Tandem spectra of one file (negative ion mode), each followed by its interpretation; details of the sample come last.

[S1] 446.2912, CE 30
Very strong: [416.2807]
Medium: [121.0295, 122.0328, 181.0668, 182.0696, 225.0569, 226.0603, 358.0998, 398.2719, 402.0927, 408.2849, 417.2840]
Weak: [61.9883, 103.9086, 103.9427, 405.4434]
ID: Tentative composition C26H40NO5-. The spectrum may be mixed. tR 11.1 min.
Fragment ions: m/z 121.0295 C7H5O2- | m/z 181.0668 C13H9O- | m/z 416.2807 C25H38NO4-

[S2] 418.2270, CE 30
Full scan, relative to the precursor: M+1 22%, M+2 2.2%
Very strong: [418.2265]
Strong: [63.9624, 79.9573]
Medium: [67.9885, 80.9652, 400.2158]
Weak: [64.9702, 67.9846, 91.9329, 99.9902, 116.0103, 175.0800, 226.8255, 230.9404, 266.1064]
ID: C20H36NO6S-; most likely C20H37NO6S as [M-H]-. No structure assigned. tR 10.1 min.
Fragment ions: m/z 80.9652 HO3S- | m/z 175.0800 C8H15O2S- | m/z 400.2158 C20H34NO5S- | m/z 418.2265 C20H36NO6S- precursor

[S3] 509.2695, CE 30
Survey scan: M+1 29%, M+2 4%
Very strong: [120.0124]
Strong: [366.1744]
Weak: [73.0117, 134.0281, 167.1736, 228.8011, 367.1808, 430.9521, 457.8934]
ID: Candidate ion formulas, none certain: C26H41N2O6S- (79% of fragment height). If right, neutral C26H42N2O6S, [M-H]-. Assuming C26H41N2O6S-: main product ions: 366.1744 C19H28NO4S-, 134.0281 C4H8NO2S-, 120.0124 C3H6NO2S-. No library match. tR 10.2 min.

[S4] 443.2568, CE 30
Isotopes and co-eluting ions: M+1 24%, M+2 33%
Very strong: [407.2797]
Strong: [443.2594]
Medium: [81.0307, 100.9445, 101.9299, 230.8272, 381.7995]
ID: Tentatively cholic acid, CC(CCC(=O)O)C1CCC2C3C(O)CC4CC(O)CCC4(C)C3CC(O)C12C (C24H40O5, [M+Cl]-). tR 10.1 min.
Chance of each structure for C24H40O5 [M+Cl]-: cholic acid, CC(CCC(=O)O)C1CCC2C3C(O)CC4CC(O)CCC4(C)C3CC(O)C12C 64% | Muricholic acid, CC(CCC(=O)O)C1CCC2C3C(O)C(O)C4CC(O)CCC4(C)C3CCC12C 7% | 1,3,12-Trihydroxycholan-24-oic acid, CC(CCC(=O)O)C1CCC2C3CCC4CC(O)CC(O)C4(C)C3CC(O)C12C 6% | none of these 23%
Fragment ions: m/z 407.2797 C24H39O5- | m/z 443.2594 C24H40ClO5- precursor

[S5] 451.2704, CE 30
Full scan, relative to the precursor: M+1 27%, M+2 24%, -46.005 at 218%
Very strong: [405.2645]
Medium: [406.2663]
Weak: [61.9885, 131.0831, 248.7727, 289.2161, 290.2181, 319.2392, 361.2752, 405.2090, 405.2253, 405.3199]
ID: Composition C25H39O7-; not identified further. A better scan would help confirm this. tR 11.1 min.
Fragment ions: m/z 405.2645 C24H37O5-

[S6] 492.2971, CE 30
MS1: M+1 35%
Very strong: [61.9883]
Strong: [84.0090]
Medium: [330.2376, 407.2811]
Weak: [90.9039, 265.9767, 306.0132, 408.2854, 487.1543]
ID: Tentative composition C27H42NO7-. A better scan would help confirm this. tR 10.1 min.
Fragment ions: m/z 84.0090 C3H2NO2- | m/z 407.2811 C24H39O5-

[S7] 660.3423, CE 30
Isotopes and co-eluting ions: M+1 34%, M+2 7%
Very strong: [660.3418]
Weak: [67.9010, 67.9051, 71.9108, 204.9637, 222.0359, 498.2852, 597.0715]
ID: Tentative composition C32H54NO11S-. tR 10.4 min.

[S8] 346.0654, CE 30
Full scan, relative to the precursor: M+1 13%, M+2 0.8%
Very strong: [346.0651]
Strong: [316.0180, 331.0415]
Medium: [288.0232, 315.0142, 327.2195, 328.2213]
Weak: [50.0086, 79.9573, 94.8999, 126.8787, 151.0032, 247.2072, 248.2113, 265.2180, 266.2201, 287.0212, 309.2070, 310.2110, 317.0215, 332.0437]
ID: Composition C17H13O8-; not identified further. What was isolated is the M+1 isotope of that ion. tR 11.0 min.

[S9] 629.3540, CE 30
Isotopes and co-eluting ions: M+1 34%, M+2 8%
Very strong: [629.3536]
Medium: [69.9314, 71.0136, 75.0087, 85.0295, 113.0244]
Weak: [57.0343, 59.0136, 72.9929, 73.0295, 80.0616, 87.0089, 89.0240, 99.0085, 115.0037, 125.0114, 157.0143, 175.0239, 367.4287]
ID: Candidate ion formulas, none certain: C32H53O12- (79% of fragment height). Assuming C32H53O12-: peaks explained: 175.0239 C6H7O6-, 157.0143 C6H5O5-, 115.0037 C4H3O4-, 113.0244 C5H5O3-, 99.0085 C4H3O3-, 89.0240 C3H5O3-, 87.0089 C3H3O3-, 85.0295 C4H5O2-, 75.0087 C2H3O3-, 73.0295 C3H5O2-, 72.9929 C2HO3-, 71.0136 C3H3O2-, 59.0136 C2H3O2-, 57.0343 C3H5O-. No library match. tR 10.7 min.

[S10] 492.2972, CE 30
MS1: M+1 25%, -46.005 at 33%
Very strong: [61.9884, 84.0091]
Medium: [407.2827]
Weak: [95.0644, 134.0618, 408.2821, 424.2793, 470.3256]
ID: Candidate ion formulas, none certain: C27H42NO7- (78% of fragment height). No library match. tR 11.1 min.

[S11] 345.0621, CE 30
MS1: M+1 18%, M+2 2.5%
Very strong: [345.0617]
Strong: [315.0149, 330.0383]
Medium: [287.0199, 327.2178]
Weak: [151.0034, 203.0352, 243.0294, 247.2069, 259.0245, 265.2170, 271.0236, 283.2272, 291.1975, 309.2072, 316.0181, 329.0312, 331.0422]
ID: [M-H]- of C17H14O8; a weak lead is Axillarin, COc1c(O)cc2oc(-c3ccc(O)c(O)c3)c(OC)c(=O)c2c1O or something close to it. tR 11.0 min.
Fragment ions: m/z 330.0383 C16H10O8-• | m/z 345.0617 C17H13O8- precursor

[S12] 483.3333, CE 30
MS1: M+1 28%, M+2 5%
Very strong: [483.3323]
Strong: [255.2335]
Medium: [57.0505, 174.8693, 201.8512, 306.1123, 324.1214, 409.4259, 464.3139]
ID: Tentative composition C27H47O7-. tR 11.1 min.

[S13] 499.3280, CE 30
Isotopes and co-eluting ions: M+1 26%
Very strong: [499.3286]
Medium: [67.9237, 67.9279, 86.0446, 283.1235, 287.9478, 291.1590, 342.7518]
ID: Composition C27H47O8-; not identified further. A better scan would help confirm this. tR 10.8 min.

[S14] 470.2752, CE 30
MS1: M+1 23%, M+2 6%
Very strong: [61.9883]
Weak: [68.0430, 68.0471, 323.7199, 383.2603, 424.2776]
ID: Tentative composition C24H40NO8-. A better scan would help confirm this. tR 10.1 min.

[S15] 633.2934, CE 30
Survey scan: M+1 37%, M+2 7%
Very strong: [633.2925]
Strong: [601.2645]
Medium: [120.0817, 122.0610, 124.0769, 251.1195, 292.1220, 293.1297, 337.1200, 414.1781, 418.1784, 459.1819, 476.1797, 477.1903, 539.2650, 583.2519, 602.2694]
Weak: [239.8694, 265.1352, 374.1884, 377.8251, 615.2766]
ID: No formula scored well. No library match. tR 10.2 min.

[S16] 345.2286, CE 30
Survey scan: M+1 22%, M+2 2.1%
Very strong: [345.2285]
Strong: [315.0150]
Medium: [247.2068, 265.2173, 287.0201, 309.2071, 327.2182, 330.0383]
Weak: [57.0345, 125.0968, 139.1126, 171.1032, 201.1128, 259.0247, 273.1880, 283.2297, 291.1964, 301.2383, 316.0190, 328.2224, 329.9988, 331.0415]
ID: Tentative composition C18H33O6-. tR 10.9 min.

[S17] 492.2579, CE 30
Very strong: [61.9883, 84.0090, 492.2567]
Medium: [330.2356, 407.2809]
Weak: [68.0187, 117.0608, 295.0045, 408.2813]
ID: Tentative composition C24H39NNaO8-. Another ion of the same compound would help confirm this. The spectrum may be mixed. tR 10.1 min.
Fragment ions: m/z 84.0090 C3H2NO2- | m/z 492.2567 C24H39NNaO8- precursor

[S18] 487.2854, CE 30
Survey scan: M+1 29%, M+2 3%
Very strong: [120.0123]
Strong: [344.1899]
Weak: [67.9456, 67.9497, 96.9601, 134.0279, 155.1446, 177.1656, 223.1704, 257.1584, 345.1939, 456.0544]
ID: Candidate ion formulas, none certain: C24H43N2O6S- (76% of fragment height). If right, neutral C24H44N2O6S, [M-H]-. Assuming C24H43N2O6S-: fragments: 344.1899 C17H30NO4S-, 120.0123 C3H6NO2S-. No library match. tR 10.9 min.

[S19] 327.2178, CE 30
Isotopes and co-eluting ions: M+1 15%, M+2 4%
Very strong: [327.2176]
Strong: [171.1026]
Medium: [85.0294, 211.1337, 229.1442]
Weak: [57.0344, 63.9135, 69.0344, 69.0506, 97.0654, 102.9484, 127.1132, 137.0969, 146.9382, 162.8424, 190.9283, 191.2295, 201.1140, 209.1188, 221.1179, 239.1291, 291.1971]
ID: A weak lead: FA 18:2;O3, C18H32O5, [M-H]-. tR 10.7 min.
Fragment ions: m/z 57.0344 C3H5O- | m/z 69.0344 C4H5O- | m/z 85.0294 C4H5O2- | m/z 97.0654 C6H9O- | m/z 127.1132 C8H15O- | m/z 137.0969 C9H13O- | m/z 171.1026 C9H15O3- | m/z 201.1140 C10H17O4- | m/z 209.1188 C12H17O3- | m/z 211.1337 C12H19O3- | m/z 229.1442 C12H21O4- | m/z 239.1291 C13H19O4- | m/z 291.1971 C18H27O3- | m/z 327.2176 C18H31O5- precursor

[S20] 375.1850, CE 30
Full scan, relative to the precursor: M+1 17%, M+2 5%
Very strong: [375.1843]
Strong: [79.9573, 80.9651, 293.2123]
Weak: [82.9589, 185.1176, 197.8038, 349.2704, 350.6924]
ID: Candidate ion formulas, none certain: C18H31O6S- (83% of fragment height). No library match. tR 10.5 min.

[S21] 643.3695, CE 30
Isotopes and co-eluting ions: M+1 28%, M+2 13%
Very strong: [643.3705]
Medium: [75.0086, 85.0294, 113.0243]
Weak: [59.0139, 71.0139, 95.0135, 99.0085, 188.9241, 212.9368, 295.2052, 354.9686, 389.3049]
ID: No formula scored well. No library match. tR 11.1 min.

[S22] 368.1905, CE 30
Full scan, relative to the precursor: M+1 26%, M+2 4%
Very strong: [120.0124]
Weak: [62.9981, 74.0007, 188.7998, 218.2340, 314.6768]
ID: Tentative composition C19H30NO4S-. tR 11.0 min.
Fragment ions: m/z 120.0124 C3H6NO2S-

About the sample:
Acquired on: Thermo Scientific Q Exactive Plus
